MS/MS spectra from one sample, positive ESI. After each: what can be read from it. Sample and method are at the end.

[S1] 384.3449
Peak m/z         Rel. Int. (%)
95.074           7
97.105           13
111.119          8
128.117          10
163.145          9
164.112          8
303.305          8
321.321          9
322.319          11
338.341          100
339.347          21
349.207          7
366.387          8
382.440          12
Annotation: Ion formula C23H46NO3+; adduct and structure open. A better scan would help confirm this. RT 7.7 min.
Assigned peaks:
- 303.305 = C22H39+
- 338.341 = C22H44NO+

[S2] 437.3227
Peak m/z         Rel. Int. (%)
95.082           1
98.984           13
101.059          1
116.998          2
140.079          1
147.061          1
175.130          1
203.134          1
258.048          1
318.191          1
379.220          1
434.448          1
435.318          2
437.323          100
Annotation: Tentative composition C24H46NaO5+. This ion alone may not settle the call. RT 7.7 min.
Assigned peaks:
- 101.059 = C5H9O2+
- 437.323 = precursor

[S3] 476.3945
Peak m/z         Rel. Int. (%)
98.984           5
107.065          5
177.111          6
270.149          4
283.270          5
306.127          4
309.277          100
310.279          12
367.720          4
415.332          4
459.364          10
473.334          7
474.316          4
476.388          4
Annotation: Tentative composition C26H54NO6+. A better scan would help confirm this. Much of the strong signal is not assigned to this ion. RT 7.7 min.

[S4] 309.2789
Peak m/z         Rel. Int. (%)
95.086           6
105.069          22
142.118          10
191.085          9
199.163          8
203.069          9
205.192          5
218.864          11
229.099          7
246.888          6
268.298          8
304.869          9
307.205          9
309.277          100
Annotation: Likely formula C20H36O2 ([M+H]+, ion C20H37O2+). RT 7.7 min.

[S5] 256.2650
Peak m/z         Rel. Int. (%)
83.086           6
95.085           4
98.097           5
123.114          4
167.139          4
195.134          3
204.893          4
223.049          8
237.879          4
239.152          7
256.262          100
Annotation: Tentative composition C16H34NO+. A better scan would help confirm this. RT 7.8 min.

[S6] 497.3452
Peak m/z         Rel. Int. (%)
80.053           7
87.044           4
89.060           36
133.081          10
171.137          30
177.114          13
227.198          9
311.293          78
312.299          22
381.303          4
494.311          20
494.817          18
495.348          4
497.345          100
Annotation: Tentative composition C28H49O7+. A better scan would help confirm this. RT 7.8 min.
Assigned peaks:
- 87.044 = C4H7O2+
- 171.137 = C10H19O2+
- 311.293 = C20H39O2+
- 497.345 = precursor

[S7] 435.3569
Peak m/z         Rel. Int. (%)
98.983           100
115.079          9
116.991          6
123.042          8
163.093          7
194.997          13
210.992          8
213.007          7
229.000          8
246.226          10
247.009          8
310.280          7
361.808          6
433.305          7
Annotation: Tentatively Tris(2-ethylhexyl)phosphate, CCCCC(CC)COP(=O)(OCC(CC)CCCC)OCC(CC)CCCC (C24H51O4P, [M+H]+). Class: Organic phosphoric acids and derivatives. A better scan would help confirm this. RT 7.8 min.
Assigned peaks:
- 98.983 = H4O4P+
Possible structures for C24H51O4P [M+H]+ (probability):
- Tris(2-ethylhexyl)phosphate, CCCCC(CC)COP(=O)(OCC(CC)CCCC)OCC(CC)CCCC, p=61%
- dodecyl dihexyl phosphate, CCCCCCCCCCCCOP(=O)(OCCCCCC)OCCCCCC, p=7%
- trioctyl phosphate, CCCCCCCCOP(=O)(OCCCCCCCC)OCCCCCCCC, p=5%
- didodecyl hydrogen phosphate, CCCCCCCCCCCCOP(=O)(O)OCCCCCCCCCCCC, p=3%
- other, p=24%

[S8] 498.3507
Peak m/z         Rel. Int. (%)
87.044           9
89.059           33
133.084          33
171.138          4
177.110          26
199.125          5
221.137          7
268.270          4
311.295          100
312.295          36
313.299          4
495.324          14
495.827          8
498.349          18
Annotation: Small ions: 89.059 C4H9O2+, 87.044 C4H7O2+. Commonly read as 89.059 (polyethylene glycol unit), though other structures fit. RT 7.9 min.

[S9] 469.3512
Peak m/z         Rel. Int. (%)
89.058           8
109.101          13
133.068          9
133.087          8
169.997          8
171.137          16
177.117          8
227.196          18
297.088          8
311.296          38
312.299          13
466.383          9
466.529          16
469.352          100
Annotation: Tentative composition C27H49O6+. A better scan would help confirm this. RT 7.9 min.

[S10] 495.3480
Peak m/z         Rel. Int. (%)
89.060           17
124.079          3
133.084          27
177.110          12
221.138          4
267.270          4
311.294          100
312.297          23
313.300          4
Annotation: Tentative composition C32H47O4+. A better scan would help confirm this. RT 7.9 min.
Assigned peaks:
- 311.294 = C20H39O2+

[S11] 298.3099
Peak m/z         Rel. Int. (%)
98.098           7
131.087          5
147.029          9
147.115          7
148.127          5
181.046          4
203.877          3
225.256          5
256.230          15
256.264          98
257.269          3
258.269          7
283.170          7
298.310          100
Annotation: Likely formula C19H39NO ([M+H]+, ion C19H40NO+). RT 7.9 min.
Assigned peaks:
- 225.256 = C16H33+
- 256.264 = C16H34NO+
- 298.310 = precursor
Possible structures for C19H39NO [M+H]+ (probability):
- Hexadecanoic acid propylamide, CCCCCCCCCCCCCCCC(=O)NCCC, p=11%
- Palmitoylisopropylamide, CCCCCCCCCCCCCCCC(=O)NC(C)C, p=6%
- other, p=83%

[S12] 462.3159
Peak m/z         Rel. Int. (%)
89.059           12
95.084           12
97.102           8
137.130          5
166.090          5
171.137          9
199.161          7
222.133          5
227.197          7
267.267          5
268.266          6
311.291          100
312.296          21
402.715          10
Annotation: Small ions: 97.102 C7H13+, 89.059 C4H9O2+. RT 7.9 min.

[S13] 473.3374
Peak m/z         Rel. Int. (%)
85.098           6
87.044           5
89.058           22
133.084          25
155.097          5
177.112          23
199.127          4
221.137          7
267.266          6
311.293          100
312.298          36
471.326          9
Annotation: Tentative composition C31H46NaO2+. A better scan would help confirm this. RT 7.9 min.

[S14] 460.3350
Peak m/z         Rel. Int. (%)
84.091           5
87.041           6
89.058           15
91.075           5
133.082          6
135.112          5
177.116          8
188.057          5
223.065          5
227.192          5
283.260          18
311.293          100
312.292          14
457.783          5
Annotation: Small ions: 135.112 C5H15N2O2+, 91.075 C4H11O2+. RT 7.9 min.

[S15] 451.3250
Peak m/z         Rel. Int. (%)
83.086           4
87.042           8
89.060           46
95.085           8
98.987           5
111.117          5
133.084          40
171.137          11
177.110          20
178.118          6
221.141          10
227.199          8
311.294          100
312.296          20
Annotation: Small ions: 111.117 C8H15+, 95.085 C7H11+, 89.060 C4H9O2+. Commonly read as 89.060 (polyethylene glycol unit), though other structures fit. RT 7.9 min.

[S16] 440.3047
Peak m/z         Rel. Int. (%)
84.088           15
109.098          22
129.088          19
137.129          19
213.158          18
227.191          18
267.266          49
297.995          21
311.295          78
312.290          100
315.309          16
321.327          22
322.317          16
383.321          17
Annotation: No annotation. RT 7.9 min.

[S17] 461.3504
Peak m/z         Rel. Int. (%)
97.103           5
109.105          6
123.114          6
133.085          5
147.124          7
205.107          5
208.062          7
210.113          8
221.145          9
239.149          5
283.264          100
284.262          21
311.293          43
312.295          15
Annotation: Tentative composition C25H49O7+. A better scan would help confirm this. RT 8.0 min.
Assigned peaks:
- 205.107 = C9H17O5+
- 239.149 = C10H23O6+
- 283.264 = C18H35O2+
- 311.293 = C20H39O2+

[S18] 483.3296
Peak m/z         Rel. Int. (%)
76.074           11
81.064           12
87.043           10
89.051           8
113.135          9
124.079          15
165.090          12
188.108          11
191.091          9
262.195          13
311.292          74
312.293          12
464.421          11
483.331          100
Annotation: Tentative composition C25H48NaO7+. This ion alone may not settle the call. RT 8.0 min.

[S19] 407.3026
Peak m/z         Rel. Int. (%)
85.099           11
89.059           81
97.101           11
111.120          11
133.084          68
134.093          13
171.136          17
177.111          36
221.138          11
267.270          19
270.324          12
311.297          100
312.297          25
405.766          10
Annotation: Tentative composition C21H43O7+. A better scan would help confirm this. RT 8.0 min.

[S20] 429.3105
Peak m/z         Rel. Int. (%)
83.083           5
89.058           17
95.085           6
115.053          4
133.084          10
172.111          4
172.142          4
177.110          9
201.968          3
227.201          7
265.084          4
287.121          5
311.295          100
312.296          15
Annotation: Tentative composition C26H41N2O3+. A better scan would help confirm this. RT 8.0 min.

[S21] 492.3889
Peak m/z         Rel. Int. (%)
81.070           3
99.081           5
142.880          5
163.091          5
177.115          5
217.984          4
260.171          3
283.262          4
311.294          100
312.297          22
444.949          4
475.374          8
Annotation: Tentative composition C26H54NO7+. This ion alone may not settle the call. RT 8.0 min.
Assigned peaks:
- 99.081 = C6H11O+
- 283.262 = C18H35O2+
- 311.294 = C20H39O2+

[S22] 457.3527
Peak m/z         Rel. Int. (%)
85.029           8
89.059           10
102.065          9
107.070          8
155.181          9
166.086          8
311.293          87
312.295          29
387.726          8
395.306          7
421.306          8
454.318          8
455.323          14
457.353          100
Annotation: Tentative composition C26H49O6+. A better scan would help confirm this. RT 8.1 min.
Assigned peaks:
- 85.029 = C4H5O2+
- 107.070 = C4H11O3+
- 311.293 = C20H39O2+
- 457.353 = precursor

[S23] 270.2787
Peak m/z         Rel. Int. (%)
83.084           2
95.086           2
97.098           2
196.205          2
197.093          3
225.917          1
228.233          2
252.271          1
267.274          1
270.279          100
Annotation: Tentative composition C17H36NO+. RT 8.1 min.

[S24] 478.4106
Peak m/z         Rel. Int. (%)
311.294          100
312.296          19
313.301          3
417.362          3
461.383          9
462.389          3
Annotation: Ion formula C26H56NO6+; adduct and structure open. Much of the strong signal is not assigned to this ion. RT 8.2 min.

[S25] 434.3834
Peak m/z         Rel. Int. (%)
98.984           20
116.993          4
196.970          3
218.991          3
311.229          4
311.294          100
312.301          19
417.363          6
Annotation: Ion formula C24H52NO5+; adduct and structure open. Much of the strong signal is not assigned to this ion. RT 8.2 min.

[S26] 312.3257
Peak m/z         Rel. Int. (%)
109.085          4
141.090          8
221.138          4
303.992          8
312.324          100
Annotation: Tentative composition C20H42NO+. A better scan would help confirm this. RT 8.2 min.

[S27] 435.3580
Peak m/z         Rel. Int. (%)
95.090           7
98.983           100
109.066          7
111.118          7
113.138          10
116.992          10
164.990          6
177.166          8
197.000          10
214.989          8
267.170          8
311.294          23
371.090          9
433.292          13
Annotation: Tentatively Tris(2-ethylhexyl)phosphate, CCCCC(CC)COP(=O)(OCC(CC)CCCC)OCC(CC)CCCC (C24H51O4P, [M+H]+). Class: Organic phosphoric acids and derivatives. A better scan would help confirm this. RT 8.2 min.
Assigned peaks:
- 98.983 = H4O4P+
Possible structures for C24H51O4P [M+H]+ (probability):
- Tris(2-ethylhexyl)phosphate, CCCCC(CC)COP(=O)(OCC(CC)CCCC)OCC(CC)CCCC, p=62%
- dodecyl dihexyl phosphate, CCCCCCCCCCCCOP(=O)(OCCCCCC)OCCCCCC, p=7%
- trioctyl phosphate, CCCCCCCCOP(=O)(OCCCCCCCC)OCCCCCCCC, p=5%
- didodecyl hydrogen phosphate, CCCCCCCCCCCCOP(=O)(O)OCCCCCCCCCCCC, p=3%
- other, p=23%

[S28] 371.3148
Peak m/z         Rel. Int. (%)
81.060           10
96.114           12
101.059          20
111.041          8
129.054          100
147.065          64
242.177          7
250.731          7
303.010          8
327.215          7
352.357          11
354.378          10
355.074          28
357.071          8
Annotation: Tentatively Di(2-ethylhexyl) adipate, CCCCC(CC)COC(=O)CCCCC(=O)OCC(CC)CCCC or a related isomer (C22H42O4, [M+H]+). Class: Fatty Acyls. RT 8.3 min.
Assigned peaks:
- 101.059 = C5H9O2+
- 129.054 = C6H9O3+
- 147.065 = C6H11O4+
Possible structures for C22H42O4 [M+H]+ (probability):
- Di(2-ethylhexyl) adipate, CCCCC(CC)COC(=O)CCCCC(=O)OCC(CC)CCCC, p=46%
- Dioctyl adipate, CCCCCCCCOC(=O)CCCCC(=O)OCCCCCCCC, p=10%
- dioctan-2-yl hexanedioate, CCCCCCC(C)OC(=O)CCCCC(=O)OC(C)CCCCCC, p=3%
- other, p=41%

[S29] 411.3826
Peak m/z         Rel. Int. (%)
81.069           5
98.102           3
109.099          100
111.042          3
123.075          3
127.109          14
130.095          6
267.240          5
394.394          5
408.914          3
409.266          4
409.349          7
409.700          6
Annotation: Tentative composition C26H51O3+. A better scan would help confirm this. Much of the strong signal is not assigned to this ion. RT 8.3 min.

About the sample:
Source: Homo sapiens
Instrument: maXis impact HD
Study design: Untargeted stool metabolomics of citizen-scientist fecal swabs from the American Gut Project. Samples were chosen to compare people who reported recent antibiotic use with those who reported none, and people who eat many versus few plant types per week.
Extract: 90% ethanol-water
Method: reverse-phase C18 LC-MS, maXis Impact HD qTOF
Material: stool (fecal swab)
Study: American Gut Phase 1 - Metabolomics
